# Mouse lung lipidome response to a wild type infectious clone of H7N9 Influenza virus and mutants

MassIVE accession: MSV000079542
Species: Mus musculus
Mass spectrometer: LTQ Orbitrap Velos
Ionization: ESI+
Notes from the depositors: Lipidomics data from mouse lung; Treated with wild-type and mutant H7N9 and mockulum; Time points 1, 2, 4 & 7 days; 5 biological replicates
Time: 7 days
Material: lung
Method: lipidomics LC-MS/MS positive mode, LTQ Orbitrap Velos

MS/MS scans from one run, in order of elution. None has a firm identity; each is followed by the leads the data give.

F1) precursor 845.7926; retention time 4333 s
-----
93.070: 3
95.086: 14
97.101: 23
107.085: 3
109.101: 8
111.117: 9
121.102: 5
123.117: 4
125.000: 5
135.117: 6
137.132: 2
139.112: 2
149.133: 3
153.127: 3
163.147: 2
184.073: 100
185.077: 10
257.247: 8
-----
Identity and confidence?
Low-mass fragments fit 135.117 C10H15+, 111.117 C8H15+, 109.101 C8H13+, 97.101 C7H13+, 95.086 C7H11+.

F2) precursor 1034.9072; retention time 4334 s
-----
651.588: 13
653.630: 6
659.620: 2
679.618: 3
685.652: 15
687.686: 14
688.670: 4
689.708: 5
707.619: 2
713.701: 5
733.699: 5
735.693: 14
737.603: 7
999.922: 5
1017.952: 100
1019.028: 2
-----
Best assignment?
Tentative composition C67H120NO6+. Much of the strong signal is not assigned to this ion.

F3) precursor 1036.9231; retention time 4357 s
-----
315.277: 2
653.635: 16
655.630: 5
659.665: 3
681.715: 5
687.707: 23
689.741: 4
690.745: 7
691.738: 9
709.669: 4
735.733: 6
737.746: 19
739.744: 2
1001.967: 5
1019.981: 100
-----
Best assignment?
The ion is C67H122NO6+. This scan alone may not settle the call. Much of the strong signal is not assigned to this ion.

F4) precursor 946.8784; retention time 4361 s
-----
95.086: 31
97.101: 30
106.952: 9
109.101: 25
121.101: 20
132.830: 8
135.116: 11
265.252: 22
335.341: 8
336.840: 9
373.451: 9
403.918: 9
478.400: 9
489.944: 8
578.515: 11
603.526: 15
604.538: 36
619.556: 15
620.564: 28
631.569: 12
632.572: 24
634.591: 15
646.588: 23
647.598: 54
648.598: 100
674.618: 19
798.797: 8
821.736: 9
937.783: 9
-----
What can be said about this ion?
The ion is C60H116NO6+.
Peak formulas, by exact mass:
- 95.086 C7H11+
- 97.101 C7H13+
- 109.101 C8H13+
- 121.101 C9H13+
- 135.116 C10H15+
- 265.252 C18H33O+
- 578.515 C36H68NO4+
- 619.556 C39H73NO4+•
- 631.569 C41H75O4+
- 632.572 C41H76O4+•
- 646.588 C42H78O4+•
- 647.598 C42H79O4+
- 674.618 C44H82O4+•

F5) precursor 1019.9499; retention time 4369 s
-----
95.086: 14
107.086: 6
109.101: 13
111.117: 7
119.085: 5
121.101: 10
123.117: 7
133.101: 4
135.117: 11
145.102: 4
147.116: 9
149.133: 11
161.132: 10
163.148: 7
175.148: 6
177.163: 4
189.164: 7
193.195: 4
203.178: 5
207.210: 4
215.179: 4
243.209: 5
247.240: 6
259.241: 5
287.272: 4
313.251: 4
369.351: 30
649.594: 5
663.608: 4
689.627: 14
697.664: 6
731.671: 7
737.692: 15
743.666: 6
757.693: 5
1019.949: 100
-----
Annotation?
Low-mass fragments fit 163.148 C12H19+, 161.132 C12H17+, 149.133 C11H17+, 147.116 C11H15+, 145.102 C11H13+, 135.117 C10H15+, 133.101 C10H13+, 123.117 C9H15+, 121.101 C9H13+, 119.085 C9H11+, 111.117 C8H15+, 109.101 C8H13+, 107.086 C8H11+, 95.086 C7H11+.

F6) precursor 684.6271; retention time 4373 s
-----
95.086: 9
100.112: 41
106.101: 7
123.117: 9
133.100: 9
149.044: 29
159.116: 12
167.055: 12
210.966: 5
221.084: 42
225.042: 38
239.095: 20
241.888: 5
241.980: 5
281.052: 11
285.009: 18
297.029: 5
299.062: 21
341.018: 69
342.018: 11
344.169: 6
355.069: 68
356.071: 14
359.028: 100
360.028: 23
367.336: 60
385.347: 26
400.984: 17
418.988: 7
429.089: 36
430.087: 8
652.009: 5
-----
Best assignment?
Low-mass fragments fit 159.116 C12H15+, 123.117 C9H15+, 100.112 C6H14N+.

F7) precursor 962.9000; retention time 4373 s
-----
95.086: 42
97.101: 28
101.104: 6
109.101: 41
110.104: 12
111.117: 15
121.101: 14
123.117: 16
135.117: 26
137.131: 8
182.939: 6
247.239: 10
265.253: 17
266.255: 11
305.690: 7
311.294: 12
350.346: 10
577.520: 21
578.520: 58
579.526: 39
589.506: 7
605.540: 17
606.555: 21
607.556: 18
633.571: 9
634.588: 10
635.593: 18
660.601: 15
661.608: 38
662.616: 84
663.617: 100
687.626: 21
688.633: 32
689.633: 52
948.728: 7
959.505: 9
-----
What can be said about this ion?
Tentative composition C61H118NO6+. The selected precursor is its M+2 isotope peak.

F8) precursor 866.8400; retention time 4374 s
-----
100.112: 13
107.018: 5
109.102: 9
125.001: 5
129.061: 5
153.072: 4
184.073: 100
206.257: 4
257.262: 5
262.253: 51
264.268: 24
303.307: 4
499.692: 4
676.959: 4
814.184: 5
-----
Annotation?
Low-mass fragments fit 109.102 C8H13+, 100.112 C6H14N+.

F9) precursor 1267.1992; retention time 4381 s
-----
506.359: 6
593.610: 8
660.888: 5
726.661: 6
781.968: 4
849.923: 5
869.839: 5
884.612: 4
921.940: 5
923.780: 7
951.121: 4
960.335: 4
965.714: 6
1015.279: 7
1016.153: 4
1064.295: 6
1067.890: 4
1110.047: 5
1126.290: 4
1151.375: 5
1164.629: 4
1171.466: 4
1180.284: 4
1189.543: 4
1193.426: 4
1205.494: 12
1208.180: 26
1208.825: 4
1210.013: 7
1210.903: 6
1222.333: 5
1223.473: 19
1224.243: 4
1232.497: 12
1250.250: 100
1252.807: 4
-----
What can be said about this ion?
Tentative composition C86H156NO4+. Another ion of the same compound would help confirm this. Much of the strong signal is not assigned to this ion.

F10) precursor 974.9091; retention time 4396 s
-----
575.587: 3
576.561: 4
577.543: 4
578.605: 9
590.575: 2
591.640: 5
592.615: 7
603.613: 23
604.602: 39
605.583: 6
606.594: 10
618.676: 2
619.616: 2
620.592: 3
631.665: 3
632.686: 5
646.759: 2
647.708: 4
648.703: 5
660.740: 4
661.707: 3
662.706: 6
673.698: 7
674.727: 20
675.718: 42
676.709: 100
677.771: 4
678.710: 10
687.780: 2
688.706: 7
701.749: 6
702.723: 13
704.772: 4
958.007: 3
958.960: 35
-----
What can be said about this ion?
Tentative composition C62H120NO6+.
Peak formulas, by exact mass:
- 604.602 C40H78NO2+
- 648.703 C44H90NO+
- 678.710 C45H92NO2+

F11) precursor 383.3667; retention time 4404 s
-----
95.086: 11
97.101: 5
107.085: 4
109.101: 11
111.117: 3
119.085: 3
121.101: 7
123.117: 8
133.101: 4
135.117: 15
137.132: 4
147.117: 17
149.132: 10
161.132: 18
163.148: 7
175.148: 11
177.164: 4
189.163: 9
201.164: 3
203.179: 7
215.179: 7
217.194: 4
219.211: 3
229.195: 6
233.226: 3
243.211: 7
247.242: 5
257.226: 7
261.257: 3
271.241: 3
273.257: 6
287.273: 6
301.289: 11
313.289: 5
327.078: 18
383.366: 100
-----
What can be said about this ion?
The ion is C28H47+.
Chance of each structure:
- Campesterol, CC(C)C(C)CCC(C)C1CCC2C3CC=C4CC(O)CCC4(C)C3CCC12C as [M+H-H2O]+, p=0.30
- 6alpha-hydroxycampestanol, CC(C)C(C)CCC(C)C1CCC2C3CC(O)C4CC(O)CCC4(C)C3CCC12C as [M+H-2H2O]+, p=0.04
- none of these, p=0.66
Peak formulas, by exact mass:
- 95.086 C7H11+
- 97.101 C7H13+
- 107.085 C8H11+
- 109.101 C8H13+
- 111.117 C8H15+
- 119.085 C9H11+
- 121.101 C9H13+
- 123.117 C9H15+
- 133.101 C10H13+
- 135.117 C10H15+
- 137.132 C10H17+
- 147.117 C11H15+
- 149.132 C11H17+
- 161.132 C12H17+
- 163.148 C12H19+
- 175.148 C13H19+
- 177.164 C13H21+
- 189.163 C14H21+
- 201.164 C15H21+
- 203.179 C15H23+
- 215.179 C16H23+
- 217.194 C16H25+
- 219.211 C16H27+
- 229.195 C17H25+
- 233.226 C17H29+
- 243.211 C18H27+
- 247.242 C18H31+
- 257.226 C19H29+
- 261.257 C19H33+
- 271.241 C20H31+
- 273.257 C20H33+
- 287.273 C21H35+ (loss of C7H12)
- 301.289 C22H37+ (loss of C6H10)
- 313.289 C23H37+ (loss of C5H10)
- 383.366 C28H47+ precursor

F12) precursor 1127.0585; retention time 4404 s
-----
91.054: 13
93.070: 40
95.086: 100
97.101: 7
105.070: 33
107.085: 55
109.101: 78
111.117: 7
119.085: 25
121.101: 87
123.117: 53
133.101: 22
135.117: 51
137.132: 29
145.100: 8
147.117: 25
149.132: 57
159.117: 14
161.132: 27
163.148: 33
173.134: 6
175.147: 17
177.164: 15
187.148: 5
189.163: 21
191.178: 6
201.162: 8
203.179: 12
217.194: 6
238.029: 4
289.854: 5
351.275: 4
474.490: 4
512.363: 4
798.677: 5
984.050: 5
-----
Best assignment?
Tentative composition C80H136NO+.
Chance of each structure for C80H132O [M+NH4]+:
- Dolichol-16, CC(C)=CCCC(C)=CCCC(C)=CCCC(C)=CCCC(C)=CCCC(C)=CCCC(C)=CCCC(C)=CCCC(C)=CCCC(C)=CCCC(C)=CCCC(C)=CCCC(C)=CCCC(C)=CCCC(C)=CCCC(C)CCO, p=0.29
- none of these, p=0.71
Peak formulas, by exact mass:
- 91.054 C7H7+
- 93.070 C7H9+
- 95.086 C7H11+
- 97.101 C7H13+
- 105.070 C8H9+
- 107.085 C8H11+
- 109.101 C8H13+
- 111.117 C8H15+
- 119.085 C9H11+
- 121.101 C9H13+
- 123.117 C9H15+
- 133.101 C10H13+
- 135.117 C10H15+
- 137.132 C10H17+
- 145.100 C11H13+
- 147.117 C11H15+
- 149.132 C11H17+
- 159.117 C12H15+
- 161.132 C12H17+
- 163.148 C12H19+
- 175.147 C13H19+
- 177.164 C13H21+
- 187.148 C14H19+
- 189.163 C14H21+
- 203.179 C15H23+

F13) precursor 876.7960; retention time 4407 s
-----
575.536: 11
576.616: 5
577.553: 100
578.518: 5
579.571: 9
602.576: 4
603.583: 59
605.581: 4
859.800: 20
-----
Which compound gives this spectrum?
The ion is C55H106NO6+. This scan alone may not settle the call.
Peak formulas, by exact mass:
- 577.553 C38H73O3+
- 579.571 C38H75O3+
- 859.800 C55H105NO5+•

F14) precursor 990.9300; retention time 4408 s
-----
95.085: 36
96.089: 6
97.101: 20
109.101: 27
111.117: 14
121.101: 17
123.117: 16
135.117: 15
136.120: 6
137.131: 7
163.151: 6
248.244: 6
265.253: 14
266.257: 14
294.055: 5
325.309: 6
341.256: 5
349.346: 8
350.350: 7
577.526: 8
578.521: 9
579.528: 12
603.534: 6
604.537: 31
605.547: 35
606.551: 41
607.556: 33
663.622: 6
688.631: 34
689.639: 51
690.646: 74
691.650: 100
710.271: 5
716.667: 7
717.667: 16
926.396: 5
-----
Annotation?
Low-mass fragments fit 135.117 C10H15+, 123.117 C9H15+, 121.101 C9H13+, 111.117 C8H15+, 109.101 C8H13+, 97.101 C7H13+, 95.085 C7H11+.

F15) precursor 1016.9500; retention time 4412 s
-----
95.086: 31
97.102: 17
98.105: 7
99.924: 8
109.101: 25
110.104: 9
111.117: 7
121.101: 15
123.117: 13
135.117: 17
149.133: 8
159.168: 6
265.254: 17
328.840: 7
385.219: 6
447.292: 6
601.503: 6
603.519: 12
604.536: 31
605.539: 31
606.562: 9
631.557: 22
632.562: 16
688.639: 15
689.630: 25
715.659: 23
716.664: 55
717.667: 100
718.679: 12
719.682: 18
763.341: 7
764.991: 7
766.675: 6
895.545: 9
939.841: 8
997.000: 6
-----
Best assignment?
Tentative composition C65H124NO6+. The selected precursor is its M+2 isotope peak.

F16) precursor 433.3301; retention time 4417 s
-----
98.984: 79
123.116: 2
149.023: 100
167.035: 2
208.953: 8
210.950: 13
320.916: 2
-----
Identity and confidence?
Tentative composition C27H45O4+.
Chance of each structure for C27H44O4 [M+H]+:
- 2-O-decyl 1-O-nonyl benzene-1,2-dicarboxylate, CCCCCCCCCCOC(=O)c1ccccc1C(=O)OCCCCCCCCC, p=0.16
- none of these, p=0.84
Peak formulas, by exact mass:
- 149.023 C8H5O3+
